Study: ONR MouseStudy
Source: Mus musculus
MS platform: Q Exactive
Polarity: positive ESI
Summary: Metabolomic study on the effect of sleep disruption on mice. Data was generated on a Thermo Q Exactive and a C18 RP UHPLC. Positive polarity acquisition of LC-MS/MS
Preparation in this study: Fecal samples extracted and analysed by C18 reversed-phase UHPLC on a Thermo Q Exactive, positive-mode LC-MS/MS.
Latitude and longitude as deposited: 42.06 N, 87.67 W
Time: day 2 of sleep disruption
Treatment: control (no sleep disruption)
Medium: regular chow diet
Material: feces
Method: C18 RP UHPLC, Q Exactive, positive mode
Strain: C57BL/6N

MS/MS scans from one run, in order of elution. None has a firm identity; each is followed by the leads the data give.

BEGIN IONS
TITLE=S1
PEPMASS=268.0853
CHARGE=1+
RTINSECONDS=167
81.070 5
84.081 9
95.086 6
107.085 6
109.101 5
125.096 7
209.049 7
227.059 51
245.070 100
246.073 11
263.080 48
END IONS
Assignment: Low-mass fragments fit 109.101 C8H13+, 107.085 C8H11+, 95.086 C7H11+, 84.081 C5H10N+, 81.070 C6H9+. No formula scored well. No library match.

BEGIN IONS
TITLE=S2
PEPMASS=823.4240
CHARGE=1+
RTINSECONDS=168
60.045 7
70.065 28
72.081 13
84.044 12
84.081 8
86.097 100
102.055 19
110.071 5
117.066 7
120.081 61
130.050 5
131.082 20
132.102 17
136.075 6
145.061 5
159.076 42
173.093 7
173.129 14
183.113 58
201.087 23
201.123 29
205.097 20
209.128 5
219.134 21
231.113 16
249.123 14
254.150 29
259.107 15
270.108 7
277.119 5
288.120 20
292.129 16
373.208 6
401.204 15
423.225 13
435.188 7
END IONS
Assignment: Ion C37H59N8O13+, likely [M+H]+ of C37H58N8O13; structure open. Estimated probability 0.77.
Annotated peaks: 60.045 C2H6NO+; 70.065 C4H8N+; 72.081 C4H10N+; 84.044 C4H6NO+; 84.081 C5H10N+; 86.097 C5H12N+; 102.055 C4H8NO2+; 110.071 C5H8N3+; 117.066 C4H9N2O2+; 120.081 C8H10N+; 130.050 C5H8NO3+; 131.082 C5H11N2O2+; 132.102 C6H14NO2+; 136.075 C8H10NO+; 145.061 C5H9N2O3+; 159.076 C6H11N2O3+; 173.093 C7H13N2O3+; 173.129 C8H17N2O2+; 183.113 C9H15N2O2+; 201.123 C9H17N2O3+; 205.097 C11H13N2O2+; 209.128 C11H17N2O2+; 231.113 C13H15N2O2+; 249.123 C13H17N2O3+; 254.150 C12H20N3O3+; 259.107 C14H15N2O3+; 270.108 C11H16N3O5+

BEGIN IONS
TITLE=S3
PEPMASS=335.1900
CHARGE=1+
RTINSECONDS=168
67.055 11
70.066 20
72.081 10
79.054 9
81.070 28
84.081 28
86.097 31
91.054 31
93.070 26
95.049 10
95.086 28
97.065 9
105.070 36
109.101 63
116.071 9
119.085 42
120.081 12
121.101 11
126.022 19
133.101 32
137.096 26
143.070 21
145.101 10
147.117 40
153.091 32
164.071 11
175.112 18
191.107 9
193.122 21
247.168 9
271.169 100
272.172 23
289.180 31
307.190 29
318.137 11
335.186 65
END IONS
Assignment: Low-mass fragments fit 147.117 C11H15+, 145.101 C11H13+, 133.101 C10H13+, 121.101 C9H13+, 120.081 C8H10N+, 119.085 C9H11+, 116.071 C5H10NO2+, 109.101 C8H13+, 105.070 C8H9+, 95.086 C7H11+, 93.070 C7H9+, 91.054 C7H7+, 86.097 C5H12N+, 84.081 C5H10N+, 81.070 C6H9+, 79.054 C6H7+, 72.081 C4H10N+, 70.066 C4H8N+, 67.055 C5H7+. Possible markers: 91.054 (benzyl or tropylium), 86.097 (leucine or isoleucine immonium), 84.081 (lysine or pipecolate immonium). No formula scored well. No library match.

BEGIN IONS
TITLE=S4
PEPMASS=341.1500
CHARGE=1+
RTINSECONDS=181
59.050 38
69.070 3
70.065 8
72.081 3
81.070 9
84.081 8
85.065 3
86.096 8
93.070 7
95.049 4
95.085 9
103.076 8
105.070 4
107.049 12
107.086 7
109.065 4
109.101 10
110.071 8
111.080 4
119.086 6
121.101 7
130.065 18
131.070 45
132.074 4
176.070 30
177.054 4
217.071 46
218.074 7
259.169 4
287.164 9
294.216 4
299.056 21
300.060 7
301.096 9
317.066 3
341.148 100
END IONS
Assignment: Low-mass fragments fit 130.065 C9H8N+, 121.101 C9H13+, 119.086 C9H11+, 109.101 C8H13+, 107.086 C8H11+, 105.070 C8H9+, 95.085 C7H11+, 93.070 C7H9+, 86.096 C5H12N+, 84.081 C5H10N+, 81.070 C6H9+, 72.081 C4H10N+, 70.065 C4H8N+, 69.070 C5H9+, 59.050 C3H7O+. Possible markers: 130.065 (indole methylene), 86.096 (leucine or isoleucine immonium), 84.081 (lysine or pipecolate immonium). No formula scored well. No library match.

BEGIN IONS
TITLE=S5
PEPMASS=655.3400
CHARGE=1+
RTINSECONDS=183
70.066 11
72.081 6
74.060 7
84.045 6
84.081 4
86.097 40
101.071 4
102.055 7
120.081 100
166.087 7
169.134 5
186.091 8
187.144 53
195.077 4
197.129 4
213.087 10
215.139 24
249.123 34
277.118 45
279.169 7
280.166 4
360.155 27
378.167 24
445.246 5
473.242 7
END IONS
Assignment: Ion C33H47N6O8+, likely [M+H]+ of C33H46N6O8; structure open. This scan alone may not settle the call. Estimated probability 0.78.
Annotated peaks: 70.066 C4H8N+; 72.081 C4H10N+; 74.060 C3H8NO+; 84.045 C4H6NO+; 84.081 C5H10N+; 86.097 C5H12N+; 101.071 C4H9N2O+; 102.055 C4H8NO2+; 120.081 C8H10N+; 166.087 C9H12NO2+; 169.134 C9H17N2O+; 186.091 C12H12NO+; 187.144 C9H19N2O2+; 195.077 C9H11N2O3+; 197.129 C10H17N2O2+; 213.087 C9H13N2O4+; 215.139 C10H19N2O3+; 249.123 C13H17N2O3+; 280.166 C14H22N3O3+; 360.155 C18H22N3O5+; 378.167 C18H24N3O6+; 445.246 C23H33N4O5+

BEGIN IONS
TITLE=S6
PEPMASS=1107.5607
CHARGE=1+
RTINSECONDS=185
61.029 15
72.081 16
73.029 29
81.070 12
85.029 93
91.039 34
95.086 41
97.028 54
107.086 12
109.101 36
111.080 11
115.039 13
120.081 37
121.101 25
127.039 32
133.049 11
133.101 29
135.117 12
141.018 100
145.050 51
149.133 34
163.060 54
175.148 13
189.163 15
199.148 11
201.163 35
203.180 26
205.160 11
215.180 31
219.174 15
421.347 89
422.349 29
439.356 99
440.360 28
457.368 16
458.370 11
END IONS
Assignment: Low-mass fragments fit 149.133 C11H17+, 135.117 C10H15+, 133.101 C10H13+, 121.101 C9H13+, 120.081 C8H10N+, 115.039 C5H7O3+, 109.101 C8H13+, 107.086 C8H11+, 95.086 C7H11+, 91.039 C3H7O3+, 85.029 C4H5O2+, 81.070 C6H9+, 73.029 C3H5O2+, 72.081 C4H10N+, 61.029 C2H5O2+. Possible markers: 120.081 (phenylalanine immonium). No formula scored well. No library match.

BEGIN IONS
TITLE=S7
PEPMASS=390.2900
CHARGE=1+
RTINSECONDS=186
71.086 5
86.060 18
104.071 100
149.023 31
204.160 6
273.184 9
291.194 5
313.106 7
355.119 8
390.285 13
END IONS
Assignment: Low-mass fragments fit 104.071 C4H10NO2+, 86.060 C4H8NO+. No formula scored well. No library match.

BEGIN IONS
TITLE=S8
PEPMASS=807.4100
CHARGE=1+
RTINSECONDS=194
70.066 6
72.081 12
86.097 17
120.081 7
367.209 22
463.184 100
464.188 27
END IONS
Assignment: Low-mass fragments fit 120.081 C8H10N+, 86.097 C5H12N+, 72.081 C4H10N+, 70.066 C4H8N+. Possible markers: 86.097 (leucine or isoleucine immonium). No formula scored well. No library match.

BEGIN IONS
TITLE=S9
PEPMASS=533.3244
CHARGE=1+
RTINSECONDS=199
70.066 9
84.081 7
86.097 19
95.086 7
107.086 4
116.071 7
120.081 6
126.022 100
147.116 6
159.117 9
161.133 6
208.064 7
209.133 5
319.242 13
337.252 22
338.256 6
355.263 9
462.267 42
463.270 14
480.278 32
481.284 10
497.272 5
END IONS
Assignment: [M+NH4]+ of C26H45NO7S; a weak lead is taurohyocholic acid, CC(CCC(=O)NCCS(=O)(=O)O)C1CCC2C3C(O)C(O)C4CC(O)CCC4(C)C3CCC12C or something close to it. Likely class: Steroids and steroid derivatives. Estimated probability 0.67.
Candidates for C26H45NO7S [M+NH4]+, with the chance of each: 19% taurohyocholic acid, CC(CCC(=O)NCCS(=O)(=O)O)C1CCC2C3C(O)C(O)C4CC(O)CCC4(C)C3CCC12C; 9% CC(CCC(=O)NCCS(=O)(=O)O)C1CCC2C3(O)CCC4CC(O)CCC4(C)C3CC(O)C12C; 72% none of these
Annotated peaks: 70.066 C4H8N+; 84.081 C5H10N+; 86.097 C5H12N+; 95.086 C7H11+; 107.086 C8H11+; 116.071 C5H10NO2+; 120.081 C8H10N+; 126.022 C2H8NO3S+; 147.116 C11H15+; 159.117 C12H15+; 161.133 C12H17+; 208.064 C7H14NO4S+; 355.263 C24H35O2+; 462.267 C26H40NO4S+ (loss of H9NO3); 480.278 C26H42NO5S+ (loss of 2 H2O + NH3)

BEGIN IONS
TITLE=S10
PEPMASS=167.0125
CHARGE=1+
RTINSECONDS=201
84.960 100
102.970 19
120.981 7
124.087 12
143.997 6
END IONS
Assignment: Likely calcium adduct ion: CaC5H7N2O2+. Estimated probability 0.89.

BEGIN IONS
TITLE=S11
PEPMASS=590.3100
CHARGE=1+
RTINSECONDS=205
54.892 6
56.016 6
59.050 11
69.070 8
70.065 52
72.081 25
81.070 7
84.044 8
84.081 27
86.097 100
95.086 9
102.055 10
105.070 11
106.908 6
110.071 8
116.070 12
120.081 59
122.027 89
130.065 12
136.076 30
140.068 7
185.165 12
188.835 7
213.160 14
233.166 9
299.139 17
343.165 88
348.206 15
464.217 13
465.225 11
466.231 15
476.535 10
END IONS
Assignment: Low-mass fragments fit 130.065 C9H8N+, 120.081 C8H10N+, 116.070 C5H10NO2+, 105.070 C8H9+, 102.055 C4H8NO2+, 95.086 C7H11+, 86.097 C5H12N+, 84.081 C5H10N+, 84.044 C4H6NO+, 81.070 C6H9+, 72.081 C4H10N+, 70.065 C4H8N+, 69.070 C5H9+, 59.050 C3H7O+. Possible markers: 120.081 (phenylalanine immonium), 86.097 (leucine or isoleucine immonium), 84.081 (lysine or pipecolate immonium). No formula scored well. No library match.

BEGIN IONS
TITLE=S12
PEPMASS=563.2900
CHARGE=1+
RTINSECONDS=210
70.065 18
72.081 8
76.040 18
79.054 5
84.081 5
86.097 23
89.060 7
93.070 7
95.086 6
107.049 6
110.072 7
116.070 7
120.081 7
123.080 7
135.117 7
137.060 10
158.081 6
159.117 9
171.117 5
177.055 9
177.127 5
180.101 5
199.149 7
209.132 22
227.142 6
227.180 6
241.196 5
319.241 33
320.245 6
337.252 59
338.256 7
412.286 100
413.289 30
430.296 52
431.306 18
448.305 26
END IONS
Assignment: Low-mass fragments fit 171.117 C13H15+, 159.117 C12H15+, 135.117 C10H15+, 120.081 C8H10N+, 116.070 C5H10NO2+, 95.086 C7H11+, 93.070 C7H9+, 89.060 C4H9O2+, 86.097 C5H12N+, 84.081 C5H10N+, 79.054 C6H7+, 76.040 C2H6NO2+, 72.081 C4H10N+, 70.065 C4H8N+. Possible markers: 86.097 (leucine or isoleucine immonium), 70.065 (proline immonium). No formula scored well. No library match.

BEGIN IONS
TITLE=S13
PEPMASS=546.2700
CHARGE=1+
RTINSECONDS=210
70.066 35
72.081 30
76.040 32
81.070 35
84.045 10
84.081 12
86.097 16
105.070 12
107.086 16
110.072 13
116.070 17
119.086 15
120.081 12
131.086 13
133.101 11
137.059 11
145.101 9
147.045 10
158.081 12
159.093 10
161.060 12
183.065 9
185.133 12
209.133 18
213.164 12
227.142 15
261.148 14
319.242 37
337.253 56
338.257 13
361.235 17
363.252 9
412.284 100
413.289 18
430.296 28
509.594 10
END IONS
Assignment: Ion formula probably C26H44NO9S+. Estimated probability 0.56.
Candidates for C26H43NO9S [M+H]+, with the chance of each: 15% CC(CCC(=O)NCC(=O)O)C1CCC2C3C(OS(=O)(=O)O)CC4CC(O)CCC4(C)C3CC(O)C12C; 6% CC(CCC(=O)NCC(=O)O)C1CCC2C3C(O)CC4CC(OS(=O)(=O)O)CCC4(C)C3CC(O)C12C; 79% none of these
Annotated peaks: 70.066 C4H8N+; 72.081 C4H10N+; 76.040 C2H6NO2+; 81.070 C6H9+; 84.045 C4H6NO+; 84.081 C5H10N+; 86.097 C5H12N+; 105.070 C8H9+; 107.086 C8H11+; 116.070 C5H10NO2+; 119.086 C9H11+; 120.081 C8H10N+; 131.086 C10H11+; 133.101 C10H13+; 137.059 C8H9O2+; 145.101 C11H13+; 147.045 C9H7O2+; 158.081 C7H12NO3+; 161.060 C10H9O2+; 183.065 C9H11O4+; 185.133 C14H17+; 209.133 C16H17+; 213.164 C16H21+; 227.142 C16H19O+; 261.148 C16H21O3+; 319.242 C24H31+; 337.253 C24H33O+; 363.252 C22H35O4+; 412.284 C23H40O6+•; 430.296 C23H44NO4S+

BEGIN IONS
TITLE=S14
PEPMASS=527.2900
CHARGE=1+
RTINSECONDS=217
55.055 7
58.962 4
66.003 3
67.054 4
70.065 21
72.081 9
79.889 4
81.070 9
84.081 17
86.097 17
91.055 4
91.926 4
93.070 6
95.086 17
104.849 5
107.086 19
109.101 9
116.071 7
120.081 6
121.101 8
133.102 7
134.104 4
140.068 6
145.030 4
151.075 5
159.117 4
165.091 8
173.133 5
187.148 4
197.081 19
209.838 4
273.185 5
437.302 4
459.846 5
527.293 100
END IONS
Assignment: Low-mass fragments fit 173.133 C13H17+, 159.117 C12H15+, 133.102 C10H13+, 121.101 C9H13+, 120.081 C8H10N+, 116.071 C5H10NO2+, 109.101 C8H13+, 107.086 C8H11+, 95.086 C7H11+, 93.070 C7H9+, 91.055 C7H7+, 86.097 C5H12N+, 84.081 C5H10N+, 81.070 C6H9+, 72.081 C4H10N+, 70.065 C4H8N+, 67.054 C5H7+, 55.055 C4H7+. Possible markers: 120.081 (phenylalanine immonium), 91.055 (benzyl or tropylium), 86.097 (leucine or isoleucine immonium). Formula candidates: C33H39N2O4+ 0.08. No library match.

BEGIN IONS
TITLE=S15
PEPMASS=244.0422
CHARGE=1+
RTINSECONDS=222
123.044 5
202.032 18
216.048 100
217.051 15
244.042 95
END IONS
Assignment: Ion C13H10NO2S+, likely [M+H]+ of C13H9NO2S; structure open. Estimated probability 0.71.
Annotated peaks: 123.044 C7H7O2+; 202.032 C11H8NOS+ (loss of C2H2O); 216.048 C12H10NOS+ (loss of CO); 244.042 C13H10NO2S+ precursor

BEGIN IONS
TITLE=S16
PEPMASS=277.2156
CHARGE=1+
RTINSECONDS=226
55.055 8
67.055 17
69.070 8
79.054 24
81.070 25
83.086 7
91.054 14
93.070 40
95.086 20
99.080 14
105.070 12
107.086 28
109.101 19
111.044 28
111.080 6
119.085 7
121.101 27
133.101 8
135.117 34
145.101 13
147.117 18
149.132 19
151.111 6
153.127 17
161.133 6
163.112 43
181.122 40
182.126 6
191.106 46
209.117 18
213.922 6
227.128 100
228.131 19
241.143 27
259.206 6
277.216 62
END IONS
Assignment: Composition C18H29O2+; not identified further. Estimated probability 1.00.
Annotated peaks: 55.055 C4H7+; 67.055 C5H7+; 69.070 C5H9+; 79.054 C6H7+; 81.070 C6H9+; 83.086 C6H11+; 91.054 C7H7+; 93.070 C7H9+; 95.086 C7H11+; 99.080 C6H11O+; 105.070 C8H9+; 107.086 C8H11+; 109.101 C8H13+; 111.044 C6H7O2+; 111.080 C7H11O+; 119.085 C9H11+; 121.101 C9H13+; 133.101 C10H13+; 135.117 C10H15+; 145.101 C11H13+; 147.117 C11H15+; 149.132 C11H17+; 151.111 C10H15O+; 153.127 C10H17O+; 161.133 C12H17+; 163.112 C11H15O+; 181.122 C11H17O2+ (loss of C7H12); 191.106 C12H15O2+ (loss of C6H14); 259.206 C18H27O+ (loss of H2O); 277.216 C18H29O2+ precursor
